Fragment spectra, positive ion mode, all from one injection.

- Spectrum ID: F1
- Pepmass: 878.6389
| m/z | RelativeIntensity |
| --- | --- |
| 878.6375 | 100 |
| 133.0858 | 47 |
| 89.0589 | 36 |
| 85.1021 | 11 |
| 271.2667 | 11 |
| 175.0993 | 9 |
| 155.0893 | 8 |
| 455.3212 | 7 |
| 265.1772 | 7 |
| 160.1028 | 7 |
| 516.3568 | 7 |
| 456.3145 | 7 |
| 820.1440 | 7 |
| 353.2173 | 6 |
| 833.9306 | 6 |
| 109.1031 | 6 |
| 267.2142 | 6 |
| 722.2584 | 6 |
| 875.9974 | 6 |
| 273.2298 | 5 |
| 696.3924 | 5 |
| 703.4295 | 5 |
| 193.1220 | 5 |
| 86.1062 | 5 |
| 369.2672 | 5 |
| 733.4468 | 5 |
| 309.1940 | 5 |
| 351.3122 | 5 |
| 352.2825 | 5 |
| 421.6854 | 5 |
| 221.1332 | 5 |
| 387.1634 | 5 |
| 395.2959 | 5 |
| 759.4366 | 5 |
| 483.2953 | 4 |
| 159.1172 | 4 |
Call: Tentative composition C43H92NO16+. A better scan would help confirm this. (p = 0.73). tR 404 s.
Structure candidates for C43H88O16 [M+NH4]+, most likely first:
  CCCCCCCCCCCCCOCCOCCOCCOCCOCCOCCOCCOCCOCCOCCOCCOCCOCCOCCOCCO (0.24)
  CC(C)CCCCCCCCCCOCCOCCOCCOCCOCCOCCOCCOCCOCCOCCOCCOCCOCCOCCOCCO (0.03)
  something else (0.73)

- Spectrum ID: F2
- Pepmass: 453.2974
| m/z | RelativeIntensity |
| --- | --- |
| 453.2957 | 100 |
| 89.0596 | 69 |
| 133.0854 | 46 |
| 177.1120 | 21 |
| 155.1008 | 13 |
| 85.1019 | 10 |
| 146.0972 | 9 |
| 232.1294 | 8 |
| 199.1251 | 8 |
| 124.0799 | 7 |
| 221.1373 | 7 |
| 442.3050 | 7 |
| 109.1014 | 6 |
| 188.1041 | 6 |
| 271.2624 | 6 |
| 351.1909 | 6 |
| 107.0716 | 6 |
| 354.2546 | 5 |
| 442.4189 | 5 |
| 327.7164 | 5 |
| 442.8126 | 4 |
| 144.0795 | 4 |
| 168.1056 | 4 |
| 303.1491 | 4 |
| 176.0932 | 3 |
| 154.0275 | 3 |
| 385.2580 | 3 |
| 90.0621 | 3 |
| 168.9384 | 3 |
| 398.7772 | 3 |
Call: By mass alone: 109.1014 C8H13+, 89.0596 C4H9O2+, 85.1019 C6H13+. tR 404 s.

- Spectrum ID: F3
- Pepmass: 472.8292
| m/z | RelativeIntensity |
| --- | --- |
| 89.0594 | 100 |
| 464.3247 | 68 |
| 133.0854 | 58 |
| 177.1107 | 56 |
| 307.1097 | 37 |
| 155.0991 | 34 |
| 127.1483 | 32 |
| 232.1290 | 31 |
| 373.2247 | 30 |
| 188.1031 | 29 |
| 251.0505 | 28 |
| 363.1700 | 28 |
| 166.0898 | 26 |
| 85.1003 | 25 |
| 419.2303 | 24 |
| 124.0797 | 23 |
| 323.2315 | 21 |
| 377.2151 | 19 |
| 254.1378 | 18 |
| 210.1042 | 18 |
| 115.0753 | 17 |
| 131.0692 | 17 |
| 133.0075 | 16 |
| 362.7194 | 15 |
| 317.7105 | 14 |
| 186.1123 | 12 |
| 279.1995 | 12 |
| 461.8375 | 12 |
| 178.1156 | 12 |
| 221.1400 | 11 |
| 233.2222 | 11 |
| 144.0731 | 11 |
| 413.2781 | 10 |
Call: By mass alone: 127.1483 C9H19+, 89.0594 C4H9O2+, 85.1003 C6H13+. tR 405 s.

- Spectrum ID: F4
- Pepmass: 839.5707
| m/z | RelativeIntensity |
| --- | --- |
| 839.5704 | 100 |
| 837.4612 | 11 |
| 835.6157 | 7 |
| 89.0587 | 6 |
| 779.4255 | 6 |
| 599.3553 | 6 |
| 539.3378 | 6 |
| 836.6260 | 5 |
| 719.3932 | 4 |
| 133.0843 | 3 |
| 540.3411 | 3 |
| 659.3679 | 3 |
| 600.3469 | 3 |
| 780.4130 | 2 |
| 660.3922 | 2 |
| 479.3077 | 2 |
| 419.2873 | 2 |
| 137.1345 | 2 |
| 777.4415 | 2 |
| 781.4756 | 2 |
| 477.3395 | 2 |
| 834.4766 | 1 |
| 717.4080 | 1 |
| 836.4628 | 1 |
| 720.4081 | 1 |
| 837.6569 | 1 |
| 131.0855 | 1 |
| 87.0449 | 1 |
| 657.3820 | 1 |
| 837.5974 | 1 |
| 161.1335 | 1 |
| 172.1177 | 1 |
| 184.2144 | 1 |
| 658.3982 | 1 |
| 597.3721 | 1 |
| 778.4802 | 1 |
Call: Tentative composition C41H84NaO15+. This ion alone may not settle the call. tR 405 s.

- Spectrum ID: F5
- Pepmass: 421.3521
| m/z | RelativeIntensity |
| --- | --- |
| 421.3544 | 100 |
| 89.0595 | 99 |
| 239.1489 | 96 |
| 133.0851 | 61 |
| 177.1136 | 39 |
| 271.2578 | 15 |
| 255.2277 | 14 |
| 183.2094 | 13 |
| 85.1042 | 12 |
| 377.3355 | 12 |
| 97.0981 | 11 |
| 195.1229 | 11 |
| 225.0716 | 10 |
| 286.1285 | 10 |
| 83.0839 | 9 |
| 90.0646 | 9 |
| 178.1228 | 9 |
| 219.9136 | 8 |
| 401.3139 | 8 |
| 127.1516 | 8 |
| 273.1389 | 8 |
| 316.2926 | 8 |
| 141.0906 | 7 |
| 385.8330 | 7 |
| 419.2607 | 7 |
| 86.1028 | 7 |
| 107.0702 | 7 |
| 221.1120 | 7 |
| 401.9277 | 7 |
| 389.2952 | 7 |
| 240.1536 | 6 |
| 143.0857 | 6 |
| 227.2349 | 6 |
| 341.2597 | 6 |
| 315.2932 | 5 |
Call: Ion C23H49O6+, likely [M+H]+ of C23H48O6; structure open. A better scan would help confirm this. (p = 0.91). tR 417 s.
Structure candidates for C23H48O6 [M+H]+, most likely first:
  2-[2-[2-[2-(2-tridecoxyethoxy)ethoxy]ethoxy]ethoxy]ethanol, CCCCCCCCCCCCCOCCOCCOCCOCCOCCO (0.44)
  something else (0.56)

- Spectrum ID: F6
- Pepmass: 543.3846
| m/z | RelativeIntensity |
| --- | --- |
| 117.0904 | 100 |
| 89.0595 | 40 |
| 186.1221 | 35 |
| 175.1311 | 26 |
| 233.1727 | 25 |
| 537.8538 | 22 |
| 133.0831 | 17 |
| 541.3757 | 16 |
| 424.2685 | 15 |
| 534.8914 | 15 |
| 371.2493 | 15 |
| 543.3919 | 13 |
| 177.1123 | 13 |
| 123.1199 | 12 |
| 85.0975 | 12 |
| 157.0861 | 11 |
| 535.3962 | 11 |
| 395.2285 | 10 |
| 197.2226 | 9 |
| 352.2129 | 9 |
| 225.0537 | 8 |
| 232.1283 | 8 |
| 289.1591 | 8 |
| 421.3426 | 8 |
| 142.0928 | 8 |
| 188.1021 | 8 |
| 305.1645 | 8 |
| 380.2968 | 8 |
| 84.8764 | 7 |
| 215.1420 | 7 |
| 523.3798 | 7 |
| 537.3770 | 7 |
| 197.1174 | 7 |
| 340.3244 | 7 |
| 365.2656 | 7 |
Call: By mass alone: 157.0861 C8H13O3+, 89.0595 C4H9O2+. tR 419 s.

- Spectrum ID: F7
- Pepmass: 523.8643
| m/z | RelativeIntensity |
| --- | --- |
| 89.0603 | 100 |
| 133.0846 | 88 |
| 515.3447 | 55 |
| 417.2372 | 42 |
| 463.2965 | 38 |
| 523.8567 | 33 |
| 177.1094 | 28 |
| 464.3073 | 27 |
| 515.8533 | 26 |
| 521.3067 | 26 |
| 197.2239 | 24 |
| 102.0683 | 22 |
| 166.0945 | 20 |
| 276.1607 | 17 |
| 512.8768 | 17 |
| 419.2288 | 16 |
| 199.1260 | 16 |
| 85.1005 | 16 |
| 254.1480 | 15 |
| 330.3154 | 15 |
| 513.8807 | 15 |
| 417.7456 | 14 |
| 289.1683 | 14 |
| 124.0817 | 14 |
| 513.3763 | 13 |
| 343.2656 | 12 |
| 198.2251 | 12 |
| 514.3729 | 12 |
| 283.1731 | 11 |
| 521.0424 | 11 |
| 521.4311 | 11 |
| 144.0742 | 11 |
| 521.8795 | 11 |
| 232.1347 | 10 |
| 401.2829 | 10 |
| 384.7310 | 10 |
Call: By mass alone: 89.0603 C4H9O2+, 85.1005 C6H13+. tR 420 s.

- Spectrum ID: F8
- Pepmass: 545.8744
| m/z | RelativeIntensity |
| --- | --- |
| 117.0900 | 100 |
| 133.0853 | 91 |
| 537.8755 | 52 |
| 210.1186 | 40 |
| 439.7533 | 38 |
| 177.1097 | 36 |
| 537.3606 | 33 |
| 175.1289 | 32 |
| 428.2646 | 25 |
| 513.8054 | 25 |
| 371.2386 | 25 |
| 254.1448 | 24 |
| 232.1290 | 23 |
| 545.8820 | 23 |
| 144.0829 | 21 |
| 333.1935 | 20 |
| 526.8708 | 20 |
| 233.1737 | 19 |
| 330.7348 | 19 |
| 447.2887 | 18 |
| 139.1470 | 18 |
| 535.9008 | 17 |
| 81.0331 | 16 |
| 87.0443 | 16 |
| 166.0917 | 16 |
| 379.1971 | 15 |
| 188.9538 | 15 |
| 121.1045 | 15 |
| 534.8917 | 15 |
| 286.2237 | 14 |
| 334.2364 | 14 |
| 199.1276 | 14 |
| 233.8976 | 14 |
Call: By mass alone: 139.1470 C10H19+, 87.0443 C4H7O2+. tR 420 s.

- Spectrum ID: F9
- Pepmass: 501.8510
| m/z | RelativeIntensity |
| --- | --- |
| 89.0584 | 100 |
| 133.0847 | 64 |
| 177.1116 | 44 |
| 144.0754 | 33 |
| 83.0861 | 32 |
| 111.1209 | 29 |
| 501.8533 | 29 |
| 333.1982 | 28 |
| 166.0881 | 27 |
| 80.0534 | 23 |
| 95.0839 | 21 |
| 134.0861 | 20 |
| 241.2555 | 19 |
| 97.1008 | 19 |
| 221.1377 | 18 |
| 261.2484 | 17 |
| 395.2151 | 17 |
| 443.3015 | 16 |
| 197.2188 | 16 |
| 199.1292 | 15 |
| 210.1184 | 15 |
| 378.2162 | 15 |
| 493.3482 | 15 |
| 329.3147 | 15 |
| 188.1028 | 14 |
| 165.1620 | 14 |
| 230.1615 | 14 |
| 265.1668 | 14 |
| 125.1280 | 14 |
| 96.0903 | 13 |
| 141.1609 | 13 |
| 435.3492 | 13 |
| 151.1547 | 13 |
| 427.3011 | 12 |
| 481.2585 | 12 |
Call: By mass alone: 97.1008 C7H13+, 83.0861 C6H11+. tR 420 s.

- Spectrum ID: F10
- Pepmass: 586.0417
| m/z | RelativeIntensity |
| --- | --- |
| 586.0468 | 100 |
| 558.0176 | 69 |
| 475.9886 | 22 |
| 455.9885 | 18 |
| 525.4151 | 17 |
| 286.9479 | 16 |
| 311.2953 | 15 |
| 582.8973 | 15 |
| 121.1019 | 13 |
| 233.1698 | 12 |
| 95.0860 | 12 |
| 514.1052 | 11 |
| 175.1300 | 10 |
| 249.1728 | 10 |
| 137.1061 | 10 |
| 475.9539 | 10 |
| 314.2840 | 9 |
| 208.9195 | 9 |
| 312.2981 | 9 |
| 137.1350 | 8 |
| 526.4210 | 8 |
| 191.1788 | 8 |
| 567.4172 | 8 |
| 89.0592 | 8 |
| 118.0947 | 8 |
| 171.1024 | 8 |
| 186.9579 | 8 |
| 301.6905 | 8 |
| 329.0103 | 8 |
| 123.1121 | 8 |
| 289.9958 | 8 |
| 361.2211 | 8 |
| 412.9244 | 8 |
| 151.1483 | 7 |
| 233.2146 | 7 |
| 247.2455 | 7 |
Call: By mass alone: 151.1483 C11H19+, 121.1019 C9H13+, 95.0860 C7H11+, 89.0592 C4H9O2+. tR 512 s.

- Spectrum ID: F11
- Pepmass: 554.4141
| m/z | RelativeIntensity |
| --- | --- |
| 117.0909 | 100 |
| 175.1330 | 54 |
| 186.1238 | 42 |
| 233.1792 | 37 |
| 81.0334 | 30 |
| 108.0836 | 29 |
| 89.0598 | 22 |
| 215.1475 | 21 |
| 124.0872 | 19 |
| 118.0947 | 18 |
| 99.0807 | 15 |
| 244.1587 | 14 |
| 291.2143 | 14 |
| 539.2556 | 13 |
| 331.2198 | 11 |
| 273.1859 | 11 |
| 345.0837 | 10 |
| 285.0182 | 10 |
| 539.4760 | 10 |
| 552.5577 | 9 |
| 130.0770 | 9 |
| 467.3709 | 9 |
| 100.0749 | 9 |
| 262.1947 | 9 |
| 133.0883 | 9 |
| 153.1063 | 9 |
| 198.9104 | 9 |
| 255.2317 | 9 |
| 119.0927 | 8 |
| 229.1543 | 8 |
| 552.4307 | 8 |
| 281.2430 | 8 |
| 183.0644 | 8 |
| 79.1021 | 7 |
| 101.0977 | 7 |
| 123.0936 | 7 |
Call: By mass alone: 99.0807 C6H11O+, 89.0598 C4H9O2+. tR 528 s.

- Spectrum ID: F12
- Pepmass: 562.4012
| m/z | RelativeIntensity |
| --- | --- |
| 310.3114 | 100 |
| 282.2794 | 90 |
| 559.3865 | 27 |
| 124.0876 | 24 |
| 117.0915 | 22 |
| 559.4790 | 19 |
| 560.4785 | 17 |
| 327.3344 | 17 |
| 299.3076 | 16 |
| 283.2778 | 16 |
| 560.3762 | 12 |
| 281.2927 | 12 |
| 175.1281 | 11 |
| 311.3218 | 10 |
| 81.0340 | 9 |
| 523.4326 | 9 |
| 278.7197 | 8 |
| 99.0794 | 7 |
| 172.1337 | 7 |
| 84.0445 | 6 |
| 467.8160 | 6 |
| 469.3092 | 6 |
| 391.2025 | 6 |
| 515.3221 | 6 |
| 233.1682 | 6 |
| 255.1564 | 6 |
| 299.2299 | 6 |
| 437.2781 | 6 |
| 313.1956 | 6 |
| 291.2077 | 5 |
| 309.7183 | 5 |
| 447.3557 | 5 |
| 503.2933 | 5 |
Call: By mass alone: 172.1337 C9H18NO2+, 117.0915 C6H13O2+, 84.0445 C4H6NO+, 81.0340 C5H5O+. tR 530 s.

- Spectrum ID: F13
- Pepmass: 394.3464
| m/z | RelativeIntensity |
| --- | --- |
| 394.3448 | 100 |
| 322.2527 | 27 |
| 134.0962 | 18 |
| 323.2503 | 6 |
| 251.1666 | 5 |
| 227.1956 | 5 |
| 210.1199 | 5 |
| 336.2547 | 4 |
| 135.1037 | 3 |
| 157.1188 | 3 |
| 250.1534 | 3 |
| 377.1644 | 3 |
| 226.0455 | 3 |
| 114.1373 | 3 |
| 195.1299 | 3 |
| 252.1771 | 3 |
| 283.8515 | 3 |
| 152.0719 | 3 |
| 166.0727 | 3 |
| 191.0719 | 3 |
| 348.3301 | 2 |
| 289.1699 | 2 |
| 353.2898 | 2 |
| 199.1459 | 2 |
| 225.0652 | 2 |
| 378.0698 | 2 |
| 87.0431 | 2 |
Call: Tentatively DODPA, CC(C)(C)CC(C)(C)c1ccc(Nc2ccc(C(C)(C)CC(C)(C)C)cc2)cc1 (C28H43N, [M+H]+). Likely class: Benzene and substituted derivatives. (p = 0.52). tR 542 s.
Structure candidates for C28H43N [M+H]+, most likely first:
  DODPA, CC(C)(C)CC(C)(C)c1ccc(Nc2ccc(C(C)(C)CC(C)(C)C)cc2)cc1 (0.52)
  something else (0.48)

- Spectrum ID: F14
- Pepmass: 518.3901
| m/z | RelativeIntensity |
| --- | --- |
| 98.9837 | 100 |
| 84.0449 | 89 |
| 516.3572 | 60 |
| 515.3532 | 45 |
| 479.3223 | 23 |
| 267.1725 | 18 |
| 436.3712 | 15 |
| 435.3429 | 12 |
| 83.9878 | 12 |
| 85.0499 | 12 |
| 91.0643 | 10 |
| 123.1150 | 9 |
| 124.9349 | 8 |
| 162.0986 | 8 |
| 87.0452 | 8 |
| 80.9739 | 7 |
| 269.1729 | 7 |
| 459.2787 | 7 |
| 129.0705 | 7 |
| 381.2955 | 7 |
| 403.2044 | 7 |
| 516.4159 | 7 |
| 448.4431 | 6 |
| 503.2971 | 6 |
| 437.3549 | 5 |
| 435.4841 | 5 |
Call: By mass alone: 129.0705 C10H9+, 84.0449 C4H6NO+. tR 560 s.

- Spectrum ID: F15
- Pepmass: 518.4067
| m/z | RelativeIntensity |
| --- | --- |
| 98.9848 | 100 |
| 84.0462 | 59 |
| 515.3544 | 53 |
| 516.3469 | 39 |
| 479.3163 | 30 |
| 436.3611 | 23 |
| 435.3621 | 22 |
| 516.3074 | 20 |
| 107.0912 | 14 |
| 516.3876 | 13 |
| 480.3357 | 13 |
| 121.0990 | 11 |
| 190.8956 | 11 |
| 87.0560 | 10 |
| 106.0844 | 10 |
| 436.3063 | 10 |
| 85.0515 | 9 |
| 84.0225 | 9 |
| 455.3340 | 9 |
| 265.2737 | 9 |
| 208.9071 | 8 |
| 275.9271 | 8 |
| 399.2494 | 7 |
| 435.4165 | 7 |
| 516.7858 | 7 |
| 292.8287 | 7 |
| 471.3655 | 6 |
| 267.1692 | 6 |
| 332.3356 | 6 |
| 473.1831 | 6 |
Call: Tentative composition C28H56NO7+. A better scan would help confirm this. Some main peaks are unassigned, so the spectrum may be mixed. tR 562 s.

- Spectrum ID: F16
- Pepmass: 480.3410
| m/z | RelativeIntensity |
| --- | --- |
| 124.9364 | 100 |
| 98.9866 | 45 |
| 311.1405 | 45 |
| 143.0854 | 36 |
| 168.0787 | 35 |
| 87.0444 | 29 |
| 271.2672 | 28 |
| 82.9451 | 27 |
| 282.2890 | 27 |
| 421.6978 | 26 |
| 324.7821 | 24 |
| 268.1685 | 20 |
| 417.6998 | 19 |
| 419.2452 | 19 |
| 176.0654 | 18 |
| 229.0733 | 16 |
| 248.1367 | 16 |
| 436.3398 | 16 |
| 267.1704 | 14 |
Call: By mass alone: 143.0854 C11H11+, 87.0444 C4H7O2+. tR 607 s.

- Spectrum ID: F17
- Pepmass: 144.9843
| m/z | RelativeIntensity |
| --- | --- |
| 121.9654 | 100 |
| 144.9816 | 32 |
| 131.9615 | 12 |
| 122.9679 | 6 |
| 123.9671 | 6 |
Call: Likely inorganic or metal-containing ion. (p = 0.80). tR 630 s.

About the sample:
Organism or sample type: Homo sapiens
Instrument: maXis
Study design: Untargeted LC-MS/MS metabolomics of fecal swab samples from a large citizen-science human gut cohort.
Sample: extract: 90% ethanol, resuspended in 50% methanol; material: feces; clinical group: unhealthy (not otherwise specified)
Study: AmericanGut3K dataset
Accession: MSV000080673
